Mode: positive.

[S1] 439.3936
81.070   71 C6H9+ | 93.071   25 C7H9+ | 95.086   100 C7H11+ | 97.102   31 | 105.071   26
107.086   52 C8H11+ | 109.101   99 C8H13+ | 119.087   39 | 121.101   51 C9H13+ | 123.118   60
133.103   40 | 135.117   53 C10H15+ | 137.134   22 | 145.102   16 C11H13+ | 147.117   39 C11H15+
149.133   71 C11H17+ | 161.133   48 C12H17+ | 163.148   45 C12H19+ | 175.151   33 | 189.167   35
207.177   27 | 217.199   30
Best ion formula, uncertain: C31H51O+. (p = 0.82). Retention time: 6.7 min.

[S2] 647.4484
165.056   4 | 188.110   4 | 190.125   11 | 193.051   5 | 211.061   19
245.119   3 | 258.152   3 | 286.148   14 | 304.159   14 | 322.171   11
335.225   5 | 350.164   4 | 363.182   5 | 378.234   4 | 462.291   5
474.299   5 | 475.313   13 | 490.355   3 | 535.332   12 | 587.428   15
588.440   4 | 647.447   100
Composition C36H64NaO8+; not identified further. A better scan would help confirm this. Retention time: 6.7 min.

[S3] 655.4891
81.071   4 C6H9+ | 95.086   4 C7H11+ | 97.102   1 | 107.087   1 | 109.101   3 C8H13+
121.103   2 | 123.118   1 | 135.118   1 | 301.219   1 | 307.232   1
317.213   1 | 319.190   1 | 319.224   25 C18H32NaO3+ | 320.227   5 | 335.263   1
337.273   4 | 339.296   2 | 375.251   12 | 376.254   3 | 377.273   1
636.644   1 | 655.491   100 C39H68NaO6+ precursor
Likely formula C39H68O6 ([M+Na]+, ion C39H68NaO6+). A better scan would help confirm this. (p = 0.78). Retention time: 6.7 min.

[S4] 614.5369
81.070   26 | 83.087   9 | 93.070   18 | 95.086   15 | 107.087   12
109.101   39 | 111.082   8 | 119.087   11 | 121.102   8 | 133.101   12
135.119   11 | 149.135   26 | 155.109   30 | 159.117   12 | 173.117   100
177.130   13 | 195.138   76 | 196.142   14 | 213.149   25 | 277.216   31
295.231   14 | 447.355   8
Candidate ion formulas, none certain: C36H72NO6+ 0.48. Low-mass fragments fit 159.117 C12H15+, 133.101 C10H13+, 109.101 C8H13+, 95.086 C7H11+, 93.070 C7H9+, 83.087 C6H11+, 81.070 C6H9+. Retention time: 6.7 min.

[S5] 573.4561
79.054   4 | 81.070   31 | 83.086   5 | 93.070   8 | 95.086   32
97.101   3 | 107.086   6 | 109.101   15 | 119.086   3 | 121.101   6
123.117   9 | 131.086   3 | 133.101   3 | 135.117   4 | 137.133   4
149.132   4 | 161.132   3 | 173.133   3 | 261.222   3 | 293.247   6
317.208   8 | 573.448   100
Low-mass fragments fit 173.133 C13H17+, 161.132 C12H17+, 149.132 C11H17+, 137.133 C10H17+, 135.117 C10H15+, 133.101 C10H13+, 131.086 C10H11+, 123.117 C9H15+, 121.101 C9H13+, 119.086 C9H11+, 109.101 C8H13+, 107.086 C8H11+, 97.101 C7H13+, 95.086 C7H11+, 93.070 C7H9+, 83.086 C6H11+, 81.070 C6H9+, 79.054 C6H7+. Retention time: 6.8 min.

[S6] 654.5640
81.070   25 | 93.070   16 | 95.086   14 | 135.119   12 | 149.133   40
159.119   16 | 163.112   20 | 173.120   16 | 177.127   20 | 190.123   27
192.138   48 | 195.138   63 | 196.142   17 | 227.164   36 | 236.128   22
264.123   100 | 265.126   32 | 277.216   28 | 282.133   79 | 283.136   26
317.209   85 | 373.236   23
Best ion formula, uncertain: C39H76NO6+. A better scan would help confirm this. Retention time: 6.8 min.

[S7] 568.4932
81.070   9 C6H9+ | 85.101   14 C6H13+ | 93.070   7 C7H9+ | 95.086   8 C7H11+ | 107.087   6 C8H11+
109.101   7 C8H13+ | 113.096   16 C7H13O+ | 121.101   8 C9H13+ | 133.103   5 | 135.118   5
137.098   5 | 147.117   7 C11H15+ | 151.114   5 | 161.135   4 | 165.128   17 C11H17O+
259.210   5 | 277.216   68 C18H29O2+ | 278.219   17 | 295.226   100 C18H31O3+ | 296.230   20
311.298   5 | 447.354   6
Likely formula C34H62O5 ([M+NH4]+, ion C34H66NO5+). (p = 0.79). Retention time: 6.8 min.

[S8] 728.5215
79.054   12 C6H7+ | 81.070   52 C6H9+ | 83.086   9 C6H11+ | 91.054   8 C7H7+ | 93.070   17 C7H9+
95.086   47 C7H11+ | 97.101   7 C7H13+ | 105.070   6 C8H9+ | 107.085   9 C8H11+ | 109.101   23 C8H13+
113.000   6 CH6O4P+ | 119.086   6 C9H11+ | 121.101   12 C9H13+ | 123.117   12 C9H15+ | 133.101   9 C10H13+
135.117   9 C10H15+ | 169.026   14 C4H10O5P+ | 263.237   9 C18H31O+ | 575.504   9 C37H67O4+ | 599.503   100 C39H67O4+
600.507   49 | 601.515   14
Likely CCCCCC=CCC=CCCCCCCCC(=O)OCC(COP(=O)(O)OC)OC(=O)CCCCCCCC=CCC=CCCCCC or a close isomer (C40H71O8P, [M+NH4]+). (p = 0.72). Retention time: 6.8 min.
Candidates for C40H71O8P [M+NH4]+, with the chance of each: CCCCCC=CCC=CCCCCCCCC(=O)OCC(COP(=O)(O)OC)OC(=O)CCCCCCCC=CCC=CCCCCC (0.72) | CCC=CCC=CCC=CCCCCCCCCCC(=O)OC(COC(=O)CCCCCCCC=CCCCCCC)COP(=O)(O)OC (0.03) | other (0.25)

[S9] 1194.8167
83.049   11 C5H7O+ | 107.049   22 C7H7O+ hydroxybenzyl | 149.060   12 C9H9O2+ | 163.112   41 C11H15O+ | 164.115   4
203.143   4 C14H19O+ | 205.122   12 C13H17O2+ | 219.174   100 C15H23O+ (*Cc1cc(C(C)(C)C)c(O)c(C(C)(C)C)c1) | 220.178   15 | 415.175   9 C23H27O7+
563.227   45 | 564.231   16 | 619.290   20 | 620.293   7 | 675.353   17 C40H51O9+
676.357   8 | 729.291   12 C41H45O12+ | 730.294   5 | 731.415   15 C44H59O9+ | 732.419   8
785.352   4 C45H53O12+
[M+NH4]+ of C73H108O12, probably Antioxidant 1010, CC(C)(C)c1cc(CCC(=O)OCC(COC(=O)CCc2cc(C(C)(C)C)c(O)c(C(C)(C)C)c2)(COC(=O)CCc2cc(C(C)(C)C)c(O)c(C(C)(C)C)c2)COC(=O)CCc2cc(C(C)(C)C)c(O)c(C(C)(C)C)c2)cc(C(C)(C)C)c1O. (p = 0.84). Retention time: 6.8 min.
Candidates for C73H108O12 [M+NH4]+, with the chance of each: Antioxidant 1010, CC(C)(C)c1cc(CCC(=O)OCC(COC(=O)CCc2cc(C(C)(C)C)c(O)c(C(C)(C)C)c2)(COC(=O)CCc2cc(C(C)(C)C)c(O)c(C(C)(C)C)c2)COC(=O)CCc2cc(C(C)(C)C)c(O)c(C(C)(C)C)c2)cc(C(C)(C)C)c1O (0.84) | other (0.16)

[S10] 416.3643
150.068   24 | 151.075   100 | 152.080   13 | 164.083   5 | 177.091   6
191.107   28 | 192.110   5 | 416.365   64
Candidate ion formulas, none certain: C24H51NO2P+ 0.10. Retention time: 6.8 min.

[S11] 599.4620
79.054   4 C6H7+ | 81.070   18 C6H9+ | 83.086   4 C6H11+ | 91.055   2 C7H7+ | 93.070   7 C7H9+
95.086   13 C7H11+ | 97.102   2 C7H13+ | 107.086   3 C8H11+ | 109.101   7 C8H13+ | 119.087   3
121.101   4 C9H13+ | 123.117   3 C9H15+ | 133.103   3 | 135.117   3 C10H15+ | 137.134   2
147.119   2 | 149.134   3 | 263.240   2 | 317.209   21 C18H30NaO3+ | 318.212   5
489.356   3 | 599.463   100 C36H64NaO5+ precursor
Likely formula C36H64O5 ([M+Na]+, ion C36H64NaO5+). This ion alone may not settle the call. (p = 0.83). Retention time: 6.9 min.

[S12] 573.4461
79.055   9 C6H7+ | 81.070   56 C6H9+ | 83.086   11 C6H11+ | 85.101   13 C6H13+ | 91.055   3 C7H7+
93.071   12 C7H9+ | 95.086   42 C7H11+ | 97.102   11 C7H13+ | 105.071   3 C8H9+ | 107.087   10
109.101   22 C8H13+ | 119.087   7 | 121.101   11 C9H13+ | 123.117   12 C9H15+ | 133.103   7
135.119   6 | 137.134   4 | 149.134   6 | 239.240   4 | 317.208   24 C18H30NaO3+
318.216   6 | 573.446   100 C34H62NaO5+ precursor
Best ion formula, uncertain: C34H62NaO5+. Retention time: 6.9 min.

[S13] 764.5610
81.071   1 C6H9+ | 93.071   1 C7H9+ | 95.086   1 C7H11+ | 101.072   1 | 102.068   1
109.102   1 C8H13+ | 117.092   1 C6H13O2+ | 120.967   1 | 134.984   1 | 146.095   1 C8H13NNa+
213.159   1 | 367.214   1 | 482.317   3 | 522.381   1 C30H52NO6+ | 575.514   3
576.517   1 | 584.507   1 | 653.486   2 | 764.565   100 C42H79NNaO9+ precursor
Best ion formula, uncertain: C42H79NNaO9+. A better scan would help confirm this. (p = 0.55). Retention time: 6.9 min.

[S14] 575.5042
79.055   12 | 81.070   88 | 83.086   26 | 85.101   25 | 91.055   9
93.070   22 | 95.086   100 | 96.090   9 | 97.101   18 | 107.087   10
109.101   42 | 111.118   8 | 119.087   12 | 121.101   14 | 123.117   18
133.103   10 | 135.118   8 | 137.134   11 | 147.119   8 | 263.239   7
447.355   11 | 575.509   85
Low-mass fragments fit 123.117 C9H15+, 121.101 C9H13+, 109.101 C8H13+, 97.101 C7H13+, 95.086 C7H11+, 93.070 C7H9+, 91.055 C7H7+, 85.101 C6H13+, 83.086 C6H11+, 81.070 C6H9+, 79.055 C6H7+. Retention time: 6.9 min.

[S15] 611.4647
81.071   2 C6H9+ | 93.071   2 C7H9+ | 95.086   3 C7H11+ | 107.087   1 C8H11+ | 109.102   2
119.087   1 | 121.102   1 C9H13+ | 149.134   1 | 217.145   1 | 277.216   9 C18H29O2+
278.225   3 C18H30O2+• | 282.283   2 | 309.242   4 C19H33O3+ | 310.250   2 | 310.311   1
313.278   2 | 331.224   9 C19H32NaO3+ | 332.233   2 | 333.243   2 C21H33O3+ | 337.280   1
447.347   1 | 611.465   100 C37H64NaO5+ precursor
Best ion formula, uncertain: C37H64NaO5+. (p = 0.51). Retention time: 6.9 min.

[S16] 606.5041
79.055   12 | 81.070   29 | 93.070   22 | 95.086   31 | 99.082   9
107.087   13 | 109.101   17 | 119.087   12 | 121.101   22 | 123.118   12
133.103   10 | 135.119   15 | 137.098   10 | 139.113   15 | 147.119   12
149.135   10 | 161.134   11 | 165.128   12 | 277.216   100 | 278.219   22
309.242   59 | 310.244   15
Low-mass fragments fit 165.128 C11H17O+, 121.101 C9H13+, 109.101 C8H13+, 107.087 C8H11+, 95.086 C7H11+, 93.070 C7H9+, 81.070 C6H9+, 79.055 C6H7+. Retention time: 6.9 min.

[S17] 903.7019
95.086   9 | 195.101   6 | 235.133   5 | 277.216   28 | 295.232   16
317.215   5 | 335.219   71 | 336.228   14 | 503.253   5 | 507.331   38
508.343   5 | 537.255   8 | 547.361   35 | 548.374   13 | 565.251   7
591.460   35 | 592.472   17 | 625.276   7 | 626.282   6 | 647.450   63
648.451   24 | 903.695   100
Low-mass fragments fit 95.086 C7H11+. Retention time: 6.9 min.

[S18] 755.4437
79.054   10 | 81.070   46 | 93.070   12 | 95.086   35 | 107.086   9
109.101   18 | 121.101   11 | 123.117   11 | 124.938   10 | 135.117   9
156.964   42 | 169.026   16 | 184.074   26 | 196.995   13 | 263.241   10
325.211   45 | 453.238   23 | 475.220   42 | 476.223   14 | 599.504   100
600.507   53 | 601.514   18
Low-mass fragments fit 135.117 C10H15+, 123.117 C9H15+, 121.101 C9H13+, 109.101 C8H13+, 107.086 C8H11+, 95.086 C7H11+, 93.070 C7H9+, 81.070 C6H9+, 79.054 C6H7+. Retention time: 6.9 min.

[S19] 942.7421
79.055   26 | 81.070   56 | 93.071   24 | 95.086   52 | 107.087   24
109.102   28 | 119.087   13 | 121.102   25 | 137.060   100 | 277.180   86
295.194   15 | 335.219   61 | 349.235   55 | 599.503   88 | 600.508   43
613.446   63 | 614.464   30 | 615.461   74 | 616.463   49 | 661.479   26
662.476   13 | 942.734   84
Low-mass fragments fit 119.087 C9H11+, 95.086 C7H11+, 81.070 C6H9+, 79.055 C6H7+. Retention time: 7.0 min.

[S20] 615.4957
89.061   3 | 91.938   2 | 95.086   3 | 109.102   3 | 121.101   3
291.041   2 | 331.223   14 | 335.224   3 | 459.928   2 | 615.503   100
Candidate ion formulas, none certain: C34H67N2O7+ 0.19. Low-mass fragments fit 121.101 C9H13+, 109.102 C8H13+, 95.086 C7H11+, 89.061 C4H9O2+. Often a marker: 89.061 (polyethylene glycol unit); isomers are possible. Retention time: 7.0 min.

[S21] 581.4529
81.070   5 C6H9+ | 177.055   5 C10H9O3+ | 277.216   7 C18H29O2+ | 281.295   4 | 282.278   12
301.213   100 C18H30NaO2+ | 302.217   23 | 303.229   47 C18H32NaO2+ | 304.232   10
Likely formula C36H62O4 ([M+Na]+, ion C36H62NaO4+). (p = 0.87). Retention time: 7.0 min.
Candidates for C36H62O4 [M+Na]+, with the chance of each: FAHFA 18:2/18:2, CCCCCC=CCC=CCCCCCCCC(=O)OC(C=CCC=CCCCCC)CCCCCCC(=O)O (0.26) | Ricinoleic acid-C18:3, CCCCCC=CCC=CCC=CCCCCC(=O)OC(CC=CCCCCCCCC(=O)O)CCCCCC (0.20) | CCCCCC=CCC=CCCCCCCCC(=O)OC(C=CC=CCCCCCCCC(=O)O)CCCCC (0.11) | CCCCCC=CCC=CCCCCCCCC(=O)OC(CC=CCC=CCCCCCCCC(=O)O)CCC (0.04) | CCCCCC=CC=CC(CCCCCCCC(=O)O)OC(=O)CCCCCCCC=CCC=CCCCCC (0.04) | other (0.35)

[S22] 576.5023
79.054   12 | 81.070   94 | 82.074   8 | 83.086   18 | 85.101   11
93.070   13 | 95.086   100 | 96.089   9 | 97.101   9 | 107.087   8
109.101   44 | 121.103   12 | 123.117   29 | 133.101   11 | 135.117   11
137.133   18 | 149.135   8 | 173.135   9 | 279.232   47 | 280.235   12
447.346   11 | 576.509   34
Candidate ion formulas, none certain: C33H70NO4S+ 0.84. Assuming C33H70NO4S+: assigned ions: 279.232 C18H31O2+, 137.133 C10H17+, 135.117 C10H15+, 133.101 C10H13+, 123.117 C9H15+, 109.101 C8H13+, 97.101 C7H13+, 95.086 C7H11+, 93.070 C7H9+, 85.101 C6H13+, 83.086 C6H11+, 81.070 C6H9+, 79.054 C6H7+. Retention time: 7.0 min.

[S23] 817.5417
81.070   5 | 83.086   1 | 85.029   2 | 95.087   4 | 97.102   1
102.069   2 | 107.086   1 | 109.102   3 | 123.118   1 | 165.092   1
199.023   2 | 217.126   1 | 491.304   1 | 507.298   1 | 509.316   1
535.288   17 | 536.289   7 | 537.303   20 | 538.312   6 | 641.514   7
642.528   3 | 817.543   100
Low-mass fragments fit 123.118 C9H15+, 107.086 C8H11+, 95.087 C7H11+, 85.029 C4H5O2+, 83.086 C6H11+, 81.070 C6H9+. Retention time: 7.0 min.

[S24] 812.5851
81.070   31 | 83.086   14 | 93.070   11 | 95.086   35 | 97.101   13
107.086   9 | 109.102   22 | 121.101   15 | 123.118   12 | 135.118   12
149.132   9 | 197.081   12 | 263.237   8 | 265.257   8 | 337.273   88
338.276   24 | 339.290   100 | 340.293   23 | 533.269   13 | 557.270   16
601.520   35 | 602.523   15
Low-mass fragments fit 149.132 C11H17+, 121.101 C9H13+, 107.086 C8H11+, 97.101 C7H13+, 95.086 C7H11+, 93.070 C7H9+, 83.086 C6H11+, 81.070 C6H9+. Retention time: 7.0 min.

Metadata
Source: Zea mays with Bacillus subtilis
Instrument: Q-Exactive
Preparation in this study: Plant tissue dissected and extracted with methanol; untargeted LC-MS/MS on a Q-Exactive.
Material: corn plant tissue
Extract: methanol
Treatment: Bacillus subtilis inoculation
Title: Corn-Bacillus Interaction V
Repository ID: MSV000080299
